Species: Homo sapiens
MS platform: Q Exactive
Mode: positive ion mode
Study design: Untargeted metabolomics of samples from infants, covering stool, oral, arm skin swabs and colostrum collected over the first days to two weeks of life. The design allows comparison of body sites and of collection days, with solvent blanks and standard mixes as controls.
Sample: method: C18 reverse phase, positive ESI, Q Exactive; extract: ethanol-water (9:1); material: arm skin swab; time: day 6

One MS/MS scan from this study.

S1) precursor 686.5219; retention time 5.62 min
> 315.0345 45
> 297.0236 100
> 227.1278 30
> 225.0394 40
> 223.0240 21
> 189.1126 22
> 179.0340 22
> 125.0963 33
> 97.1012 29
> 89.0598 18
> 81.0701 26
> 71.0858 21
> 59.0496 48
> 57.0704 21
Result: Tentative composition C38H72NO9+. A better scan would help confirm this. Confidence 0.89.
Assigned peaks: m/z 57.0704 C4H9+; m/z 59.0496 C3H7O+; m/z 71.0858 C5H11+; m/z 81.0701 C6H9+; m/z 97.1012 C7H13+; m/z 179.0340 C9H7O4+; m/z 189.1126 C9H17O4+; m/z 223.0240 C10H7O6+; m/z 225.0394 C10H9O6+; m/z 227.1278 C12H19O4+
